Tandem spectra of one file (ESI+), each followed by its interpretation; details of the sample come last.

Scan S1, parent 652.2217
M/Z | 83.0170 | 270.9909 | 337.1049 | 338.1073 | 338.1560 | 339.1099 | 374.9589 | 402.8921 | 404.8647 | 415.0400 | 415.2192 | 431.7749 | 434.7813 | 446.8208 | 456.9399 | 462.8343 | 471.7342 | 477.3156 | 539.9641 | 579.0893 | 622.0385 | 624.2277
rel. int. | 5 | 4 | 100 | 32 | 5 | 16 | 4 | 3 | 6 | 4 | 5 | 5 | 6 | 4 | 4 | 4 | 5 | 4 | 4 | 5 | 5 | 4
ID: Ion formula probably C36H36NaO10+. The selected precursor is its M+1 isotope peak. Confidence 0.72. RT 0.2 min.

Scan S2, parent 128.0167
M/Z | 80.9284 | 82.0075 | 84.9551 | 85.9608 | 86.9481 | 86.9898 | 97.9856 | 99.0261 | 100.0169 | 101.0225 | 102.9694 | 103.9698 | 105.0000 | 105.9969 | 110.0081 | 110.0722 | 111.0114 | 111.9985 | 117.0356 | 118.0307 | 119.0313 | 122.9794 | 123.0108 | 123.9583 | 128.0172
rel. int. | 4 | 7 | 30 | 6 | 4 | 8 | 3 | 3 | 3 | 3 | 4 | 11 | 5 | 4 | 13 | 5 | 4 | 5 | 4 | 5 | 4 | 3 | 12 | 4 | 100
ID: Ion formula C5H6NOS+; adduct and structure open. A better scan would help confirm this. RT 0.2 min.

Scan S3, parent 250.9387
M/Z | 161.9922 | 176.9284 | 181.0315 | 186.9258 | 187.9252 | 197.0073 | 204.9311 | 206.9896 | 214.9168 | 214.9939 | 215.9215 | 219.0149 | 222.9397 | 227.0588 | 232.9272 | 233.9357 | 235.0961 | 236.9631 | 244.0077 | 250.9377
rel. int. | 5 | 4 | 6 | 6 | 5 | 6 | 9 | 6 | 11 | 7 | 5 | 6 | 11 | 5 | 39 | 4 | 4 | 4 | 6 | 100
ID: Losses from the precursor: H2O to 232.9272, 2 H2O to 214.9168, CH2O2 to 204.9311. No formula scored well. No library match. RT 0.2 min.

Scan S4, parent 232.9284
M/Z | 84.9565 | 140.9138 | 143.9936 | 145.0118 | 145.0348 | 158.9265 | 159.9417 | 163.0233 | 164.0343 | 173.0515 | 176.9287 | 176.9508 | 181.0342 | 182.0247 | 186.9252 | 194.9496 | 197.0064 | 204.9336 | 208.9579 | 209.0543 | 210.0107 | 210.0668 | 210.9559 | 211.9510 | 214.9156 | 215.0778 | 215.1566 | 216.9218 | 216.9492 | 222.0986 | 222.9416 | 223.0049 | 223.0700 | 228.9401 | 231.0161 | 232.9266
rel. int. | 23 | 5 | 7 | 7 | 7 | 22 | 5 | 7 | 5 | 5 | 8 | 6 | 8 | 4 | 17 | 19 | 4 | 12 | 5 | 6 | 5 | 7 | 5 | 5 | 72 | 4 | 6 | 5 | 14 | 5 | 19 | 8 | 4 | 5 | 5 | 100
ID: Losses from the precursor: H2O to 214.9156, CO to 204.9336, C2H2O3 to 158.9265. No formula scored well. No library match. RT 0.2 min.

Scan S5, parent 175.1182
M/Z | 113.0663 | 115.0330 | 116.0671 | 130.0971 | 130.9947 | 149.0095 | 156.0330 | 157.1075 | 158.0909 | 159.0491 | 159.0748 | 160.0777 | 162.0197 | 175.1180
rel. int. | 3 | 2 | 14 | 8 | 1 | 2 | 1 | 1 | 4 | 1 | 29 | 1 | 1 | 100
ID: Ion formula C6H15N4O2+; adduct and structure open. RT 0.2 min.

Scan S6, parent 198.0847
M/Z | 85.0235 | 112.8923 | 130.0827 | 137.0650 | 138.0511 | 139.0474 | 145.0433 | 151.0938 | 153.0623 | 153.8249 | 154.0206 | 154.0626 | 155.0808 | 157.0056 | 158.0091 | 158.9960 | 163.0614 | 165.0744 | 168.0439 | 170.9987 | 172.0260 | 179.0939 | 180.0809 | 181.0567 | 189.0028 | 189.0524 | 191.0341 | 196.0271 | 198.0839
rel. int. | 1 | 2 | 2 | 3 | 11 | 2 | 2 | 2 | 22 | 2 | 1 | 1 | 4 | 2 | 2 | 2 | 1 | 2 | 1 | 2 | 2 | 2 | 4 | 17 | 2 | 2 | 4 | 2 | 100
assignment | - | - | - | - | C5H9NNaO2+ loss of CH4N2O | C4H8N2NaO2+ loss of C2H5NO | - | - | C5H10N2NaO2+ loss of CH3NO | - | C3H5N3NaO3+ loss of C3H8 | - | - | - | - | - | - | - | - | - | - | - | - | C6H10N2NaO3+ loss of NH3 | - | - | - | - | precursor
ID: Ion formula probably C6H13N3NaO3+. A better scan would help confirm this. Confidence 0.84. RT 0.2 min.
Candidates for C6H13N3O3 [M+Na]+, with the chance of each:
  0.19 Citrulline, NC(=O)NCCCC(N)C(=O)O
  0.81 other

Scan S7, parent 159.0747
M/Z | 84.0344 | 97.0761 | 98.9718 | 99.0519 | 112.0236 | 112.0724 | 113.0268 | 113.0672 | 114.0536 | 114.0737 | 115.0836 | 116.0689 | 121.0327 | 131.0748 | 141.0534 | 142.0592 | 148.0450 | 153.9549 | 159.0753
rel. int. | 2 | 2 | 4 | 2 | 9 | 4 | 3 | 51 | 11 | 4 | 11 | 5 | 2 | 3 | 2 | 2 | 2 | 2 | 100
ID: Ion formula probably C6H11N2O3+. Another ion of the same compound would help confirm this. RT 0.2 min.

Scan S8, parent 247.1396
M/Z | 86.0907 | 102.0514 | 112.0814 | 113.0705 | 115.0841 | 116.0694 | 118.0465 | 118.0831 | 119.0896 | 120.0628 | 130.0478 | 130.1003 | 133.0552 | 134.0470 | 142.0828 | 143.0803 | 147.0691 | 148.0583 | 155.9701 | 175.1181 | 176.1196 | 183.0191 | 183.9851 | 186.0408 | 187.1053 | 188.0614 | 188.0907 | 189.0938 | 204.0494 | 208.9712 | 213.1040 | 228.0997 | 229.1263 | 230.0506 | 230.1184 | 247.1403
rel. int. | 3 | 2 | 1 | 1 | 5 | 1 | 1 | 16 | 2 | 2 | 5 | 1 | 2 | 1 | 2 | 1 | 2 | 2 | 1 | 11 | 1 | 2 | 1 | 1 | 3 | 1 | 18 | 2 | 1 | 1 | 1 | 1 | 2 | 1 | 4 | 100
assignment | - | - | - | C5H9N2O+ | - | C5H10NO2+ | - | - | - | - | - | - | - | - | - | C6H11N2O2+ | - | - | - | C6H15N4O2+ loss of C3H4O2 | - | - | - | - | C8H15N2O3+ loss of CH4N2O | - | C8H14NO4+ loss of CH5N3 | - | - | - | - | - | C9H17N4O3+ loss of H2O | - | - | precursor
ID: Likely formula C9H18N4O4 ([M+H]+, ion C9H19N4O4+). Likely class: Carboxylic acids and derivatives. A better scan would help confirm this. Confidence 0.81. RT 0.3 min.
Candidates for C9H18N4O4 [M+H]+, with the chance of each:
  0.15 CC(O)C(=O)NC(CCCNC(=N)N)C(=O)O (in silico)
  0.85 other

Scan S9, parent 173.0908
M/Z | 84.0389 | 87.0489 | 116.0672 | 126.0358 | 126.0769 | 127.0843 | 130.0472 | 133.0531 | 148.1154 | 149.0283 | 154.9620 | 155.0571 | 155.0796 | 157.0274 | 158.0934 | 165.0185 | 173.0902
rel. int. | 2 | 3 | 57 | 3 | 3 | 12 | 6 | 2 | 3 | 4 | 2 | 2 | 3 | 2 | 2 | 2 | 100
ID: Tentatively Glycyl-L-proline, NCC(=O)N1CCCC1C(=O)O or a related isomer (C7H12N2O3, [M+H]+). RT 0.3 min.

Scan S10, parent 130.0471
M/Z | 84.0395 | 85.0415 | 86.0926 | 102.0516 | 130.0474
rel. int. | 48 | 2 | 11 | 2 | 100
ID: Ion formula probably C3H9NNaO3+. A better scan would help confirm this. RT 0.4 min.

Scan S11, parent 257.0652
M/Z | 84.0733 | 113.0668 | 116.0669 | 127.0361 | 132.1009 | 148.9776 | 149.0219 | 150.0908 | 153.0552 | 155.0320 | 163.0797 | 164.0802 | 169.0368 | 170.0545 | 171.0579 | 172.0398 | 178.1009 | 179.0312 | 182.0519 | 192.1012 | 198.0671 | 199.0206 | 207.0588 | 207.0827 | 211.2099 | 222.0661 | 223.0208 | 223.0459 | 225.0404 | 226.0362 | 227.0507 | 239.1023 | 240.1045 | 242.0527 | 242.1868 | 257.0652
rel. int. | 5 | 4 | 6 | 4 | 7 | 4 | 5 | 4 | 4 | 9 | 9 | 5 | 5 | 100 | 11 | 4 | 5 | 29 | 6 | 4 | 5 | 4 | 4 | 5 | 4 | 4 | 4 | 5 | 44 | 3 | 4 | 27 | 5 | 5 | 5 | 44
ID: Ion formula C11H13O7+; adduct and structure open. A better scan would help confirm this. RT 0.4 min.

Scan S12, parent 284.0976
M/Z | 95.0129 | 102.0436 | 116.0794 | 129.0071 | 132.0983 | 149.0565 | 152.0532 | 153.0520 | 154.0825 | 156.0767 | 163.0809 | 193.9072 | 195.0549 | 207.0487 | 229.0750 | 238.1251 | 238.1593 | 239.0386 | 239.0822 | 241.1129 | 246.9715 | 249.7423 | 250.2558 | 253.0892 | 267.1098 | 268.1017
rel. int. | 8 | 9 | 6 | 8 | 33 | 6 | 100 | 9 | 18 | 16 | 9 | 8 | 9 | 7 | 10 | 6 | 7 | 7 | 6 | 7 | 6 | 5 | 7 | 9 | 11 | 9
assignment | C5H3O2+ | - | - | - | - | C4H9N2O4+ | - | - | - | C6H10N3O2+ | C4H11N4O3+ | - | - | C8H7N4O3+ loss of C2H7NO2 | - | - | - | C8H7N4O5+ loss of C2H7N | - | - | - | - | - | - | - | -
ID: Likely formula C10H13N5O5 ([M+H]+, ion C10H14N5O5+). A better scan would help confirm this. Confidence 0.76. RT 0.4 min.

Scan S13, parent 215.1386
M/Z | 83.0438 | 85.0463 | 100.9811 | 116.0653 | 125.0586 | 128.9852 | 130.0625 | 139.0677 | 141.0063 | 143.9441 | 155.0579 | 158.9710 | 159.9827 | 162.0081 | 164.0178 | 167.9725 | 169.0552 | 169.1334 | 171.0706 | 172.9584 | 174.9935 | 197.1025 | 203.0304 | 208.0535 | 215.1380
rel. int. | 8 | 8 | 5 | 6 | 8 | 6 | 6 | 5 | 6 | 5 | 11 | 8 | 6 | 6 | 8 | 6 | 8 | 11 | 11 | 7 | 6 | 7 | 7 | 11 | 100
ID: Ion formula probably C10H19N2O3+. The call may need more than this one scan. RT 0.4 min.

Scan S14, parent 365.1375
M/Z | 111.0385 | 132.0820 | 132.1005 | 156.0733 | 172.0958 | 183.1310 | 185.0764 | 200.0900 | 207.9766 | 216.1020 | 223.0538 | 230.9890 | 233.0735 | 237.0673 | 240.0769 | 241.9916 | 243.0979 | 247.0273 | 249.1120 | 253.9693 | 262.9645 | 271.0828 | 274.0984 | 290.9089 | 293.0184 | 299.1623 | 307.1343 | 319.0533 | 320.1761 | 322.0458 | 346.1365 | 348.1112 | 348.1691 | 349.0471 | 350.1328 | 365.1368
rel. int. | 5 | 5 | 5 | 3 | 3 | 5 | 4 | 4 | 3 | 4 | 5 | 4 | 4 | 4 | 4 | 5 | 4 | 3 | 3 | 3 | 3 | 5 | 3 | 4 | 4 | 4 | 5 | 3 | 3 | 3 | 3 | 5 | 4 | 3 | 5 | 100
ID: Ion formula C20H22NaO5+; adduct and structure open. Another ion of the same compound would help confirm this. RT 0.4 min.

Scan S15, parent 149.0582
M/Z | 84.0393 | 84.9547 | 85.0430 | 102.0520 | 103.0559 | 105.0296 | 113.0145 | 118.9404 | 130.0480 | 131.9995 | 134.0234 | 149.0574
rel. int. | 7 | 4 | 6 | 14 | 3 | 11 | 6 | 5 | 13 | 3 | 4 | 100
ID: Ion formula probably C7H10NaO2+. A better scan would help confirm this. RT 0.5 min.

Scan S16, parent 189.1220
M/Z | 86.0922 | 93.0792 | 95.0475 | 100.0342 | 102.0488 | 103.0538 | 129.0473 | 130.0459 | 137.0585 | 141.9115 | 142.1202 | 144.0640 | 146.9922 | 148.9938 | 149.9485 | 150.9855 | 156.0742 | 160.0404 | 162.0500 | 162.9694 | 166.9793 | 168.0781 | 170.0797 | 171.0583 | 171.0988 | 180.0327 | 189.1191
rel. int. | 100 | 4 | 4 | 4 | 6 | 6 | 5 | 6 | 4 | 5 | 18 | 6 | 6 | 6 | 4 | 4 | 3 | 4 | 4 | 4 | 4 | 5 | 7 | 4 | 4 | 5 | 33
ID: Ion formula probably C8H17N2O3+. Much of the strong signal is not assigned to this ion. RT 0.5 min.

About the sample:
Species: Homo sapiens
MS platform: maXis
Run details: material: skin; clinical group: healthy
Title: DrugMetabolism
Keywords: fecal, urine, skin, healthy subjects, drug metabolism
